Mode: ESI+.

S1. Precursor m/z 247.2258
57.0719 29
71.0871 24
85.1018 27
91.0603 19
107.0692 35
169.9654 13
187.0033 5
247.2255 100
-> C14H31O3+; most likely C14H30O3 as [M+H]+. No structure assigned. Eluted at 1.2 min.

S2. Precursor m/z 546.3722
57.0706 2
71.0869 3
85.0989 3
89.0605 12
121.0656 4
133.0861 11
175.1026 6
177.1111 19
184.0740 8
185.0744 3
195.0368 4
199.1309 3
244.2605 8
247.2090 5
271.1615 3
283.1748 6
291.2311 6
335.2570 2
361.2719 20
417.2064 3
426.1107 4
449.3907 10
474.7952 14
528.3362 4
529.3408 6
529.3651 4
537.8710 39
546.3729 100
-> Low-mass fragments fit 121.0656 C8H9O+, 89.0605 C4H9O2+, 57.0706 C4H9+. Formula: undetermined. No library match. Eluted at 1.1 min.

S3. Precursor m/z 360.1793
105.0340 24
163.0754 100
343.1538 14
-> [M+NH4]+ of C20H22O5; probably Di(propylene glycol) dibenzoate, CC(COCC(C)OC(=O)c1ccccc1)OC(=O)c1ccccc1 or a near isomer. Class: Benzene and substituted derivatives. Eluted at 1.0 min.
Ranked candidates for C20H22O5 [M+NH4]+: 0.50 Di(propylene glycol) dibenzoate, CC(COCC(C)OC(=O)c1ccccc1)OC(=O)c1ccccc1; 0.20 2-(2-benzoyloxypropoxy)propyl benzoate, CC(COC(=O)c1ccccc1)OCC(C)OC(=O)c1ccccc1; 0.11 2-(1-benzoyloxypropan-2-yloxy)propyl benzoate, CC(COC(=O)c1ccccc1)OC(C)COC(=O)c1ccccc1; 0.05 3-(3-benzoyloxypropoxy)propyl benzoate, O=C(OCCCOCCCOC(=O)c1ccccc1)c1ccccc1; 0.14 something else
Peaks: 105.0340 C7H5O+; 163.0754 C10H11O2+ (C10H15NO3 lost); 343.1538 C20H23O5+ (NH3 lost)

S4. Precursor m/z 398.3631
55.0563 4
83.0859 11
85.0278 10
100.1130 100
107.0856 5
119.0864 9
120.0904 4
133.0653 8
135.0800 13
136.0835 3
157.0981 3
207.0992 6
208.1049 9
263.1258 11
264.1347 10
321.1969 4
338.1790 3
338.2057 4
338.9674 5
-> Ion formula C24H48NO3+; adduct and structure open. This scan alone may not settle the call. Eluted at 1.2 min.
Peaks: 83.0859 C6H11+; 85.0278 C4H5O2+; 100.1130 C6H14N+; 107.0856 C8H11+; 119.0864 C9H11+; 133.0653 C9H9O+; 135.0800 C9H11O+

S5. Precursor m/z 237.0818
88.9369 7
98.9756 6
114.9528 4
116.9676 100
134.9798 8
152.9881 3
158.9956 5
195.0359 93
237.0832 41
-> Reads as calcium adduct ion (CaC8H21O3S+). Eluted at 1.1 min.

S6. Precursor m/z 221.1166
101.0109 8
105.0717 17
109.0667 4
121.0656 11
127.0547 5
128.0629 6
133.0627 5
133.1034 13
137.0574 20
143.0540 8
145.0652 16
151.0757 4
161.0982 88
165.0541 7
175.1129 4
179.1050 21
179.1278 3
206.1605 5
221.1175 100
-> Low-mass fragments fit 121.0656 C8H9O+. Formula: undetermined. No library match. Eluted at 1.1 min.

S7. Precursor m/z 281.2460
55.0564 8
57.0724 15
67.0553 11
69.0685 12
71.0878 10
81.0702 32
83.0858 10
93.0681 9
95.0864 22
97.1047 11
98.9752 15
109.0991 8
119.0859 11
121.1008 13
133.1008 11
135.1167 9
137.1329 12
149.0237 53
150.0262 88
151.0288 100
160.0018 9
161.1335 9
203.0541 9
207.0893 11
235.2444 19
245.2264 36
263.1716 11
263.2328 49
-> Mass differences fit 2 H2O to 245.2264. Low-mass fragments fit 137.1329 C10H17+, 135.1167 C10H15+, 121.1008 C9H13+, 83.0858 C6H11+, 81.0702 C6H9+, 67.0553 C5H7+. Formula: undetermined. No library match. Eluted at 1.1 min.

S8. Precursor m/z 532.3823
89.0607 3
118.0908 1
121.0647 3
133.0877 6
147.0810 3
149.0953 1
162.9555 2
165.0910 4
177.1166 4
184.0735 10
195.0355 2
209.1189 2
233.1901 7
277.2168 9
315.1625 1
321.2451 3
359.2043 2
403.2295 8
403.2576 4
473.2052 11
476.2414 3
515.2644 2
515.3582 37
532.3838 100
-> [M+NH4]+ of C28H50O8, probably CC(C)(C)CC(C)(C)c1ccc(OCCOCCOCCOCCOCCOCCOCCO)cc1. Class: Benzene and substituted derivatives. Eluted at 1.2 min.
Ranked candidates for C28H50O8 [M+NH4]+: 0.71 CC(C)(C)CC(C)(C)c1ccc(OCCOCCOCCOCCOCCOCCOCCO)cc1; 0.03 CCCCCC(C)(C)c1ccc(OCCOCCOCCOCCOCCOCCOCCO)cc1; 0.26 something else
Peaks: 121.0647 C8H9O+; 147.0810 C10H11O+; 165.0910 C10H13O2+; 184.0735 C9H12O4+•; 209.1189 C12H17O3+; 233.1901 C16H25O+; 277.2168 C18H29O2+; 515.3582 C28H51O8+ (NH3 lost); 532.3838 C28H54NO8+ (precursor)

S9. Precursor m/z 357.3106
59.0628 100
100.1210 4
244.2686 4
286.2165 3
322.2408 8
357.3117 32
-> Ion formula C20H41N2O3+; adduct and structure open. Another ion of the same compound would help confirm this. Some main peaks are unassigned, so the spectrum may be mixed. Eluted at 1.2 min.

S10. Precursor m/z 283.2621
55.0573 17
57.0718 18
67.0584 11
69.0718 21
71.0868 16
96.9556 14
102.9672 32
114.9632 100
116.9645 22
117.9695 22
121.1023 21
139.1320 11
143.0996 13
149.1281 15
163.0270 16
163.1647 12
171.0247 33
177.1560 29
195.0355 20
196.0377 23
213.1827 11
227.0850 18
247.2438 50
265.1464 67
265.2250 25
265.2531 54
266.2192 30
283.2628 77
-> Tentative composition C18H35O2+. May be an in-source fragment. Some main peaks are unassigned, so the spectrum may be mixed. Eluted at 1.1 min.

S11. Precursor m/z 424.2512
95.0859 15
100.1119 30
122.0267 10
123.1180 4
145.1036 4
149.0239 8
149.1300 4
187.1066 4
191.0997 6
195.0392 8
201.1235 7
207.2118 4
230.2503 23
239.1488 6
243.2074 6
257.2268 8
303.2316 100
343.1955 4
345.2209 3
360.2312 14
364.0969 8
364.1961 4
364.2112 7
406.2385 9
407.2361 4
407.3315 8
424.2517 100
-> Low-mass fragments fit 100.1119 C6H14N+, 95.0859 C7H11+. Formula: undetermined. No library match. Eluted at 1.1 min.

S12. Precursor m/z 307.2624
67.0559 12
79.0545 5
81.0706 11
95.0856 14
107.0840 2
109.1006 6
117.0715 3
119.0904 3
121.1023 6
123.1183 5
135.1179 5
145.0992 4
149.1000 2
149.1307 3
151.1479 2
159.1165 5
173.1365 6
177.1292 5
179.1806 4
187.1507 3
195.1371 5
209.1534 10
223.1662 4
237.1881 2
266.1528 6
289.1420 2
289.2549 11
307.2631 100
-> A weak lead: FA 20:3, C20H34O2, [M+H]+. Eluted at 1.1 min.
Peaks: 79.0545 C6H7+; 81.0706 C6H9+; 95.0856 C7H11+; 109.1006 C8H13+ (C12H22O2 lost); 121.1023 C9H13+ (C11H22O2 lost); 135.1179 C10H15+ (C10H20O2 lost); 151.1479 C11H19+ (C9H16O2 lost); 159.1165 C12H15+ (C8H20O2 lost); 179.1806 C13H23+ (C7H12O2 lost); 195.1371 C12H19O2+ (C8H16 lost); 209.1534 C13H21O2+ (C7H14 lost); 289.2549 C20H33O+ (H2O lost); 307.2631 C20H35O2+ (precursor)

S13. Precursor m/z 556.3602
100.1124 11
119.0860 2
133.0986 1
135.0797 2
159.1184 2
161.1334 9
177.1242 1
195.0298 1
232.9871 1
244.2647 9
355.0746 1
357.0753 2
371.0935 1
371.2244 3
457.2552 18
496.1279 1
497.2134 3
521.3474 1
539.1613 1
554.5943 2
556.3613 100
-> Low-mass fragments fit 161.1334 C12H17+, 119.0860 C9H11+, 100.1124 C6H14N+. Formula: undetermined. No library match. Eluted at 1.0 min.

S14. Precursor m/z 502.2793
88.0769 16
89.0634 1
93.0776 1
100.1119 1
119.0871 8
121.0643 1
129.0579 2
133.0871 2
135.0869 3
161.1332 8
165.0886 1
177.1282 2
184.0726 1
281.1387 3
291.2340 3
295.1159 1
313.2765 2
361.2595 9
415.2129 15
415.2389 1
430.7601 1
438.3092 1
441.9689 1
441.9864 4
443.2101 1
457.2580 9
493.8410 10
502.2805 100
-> Mass differences fit CH3NO to 457.2580, C2H8NO4P to 361.2595. Low-mass fragments fit 161.1332 C12H17+, 133.0871 C6H13O3+, 100.1119 C6H14N+, 88.0769 C4H10NO+. Formula: undetermined. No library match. Eluted at 1.1 min.

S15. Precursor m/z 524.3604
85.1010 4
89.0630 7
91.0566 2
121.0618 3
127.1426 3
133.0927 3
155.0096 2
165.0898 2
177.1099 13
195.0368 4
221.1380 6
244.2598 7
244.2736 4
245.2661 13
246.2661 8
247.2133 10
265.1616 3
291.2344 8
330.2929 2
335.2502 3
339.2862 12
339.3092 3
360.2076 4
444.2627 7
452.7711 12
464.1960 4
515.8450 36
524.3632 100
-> Low-mass fragments fit 85.1010 C6H13+. Formula: undetermined. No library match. Eluted at 1.2 min.

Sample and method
Source: Homo sapiens
Strain: Huh-7
Material: cultured liver cells
Method: positive mode QTOF
Dataset: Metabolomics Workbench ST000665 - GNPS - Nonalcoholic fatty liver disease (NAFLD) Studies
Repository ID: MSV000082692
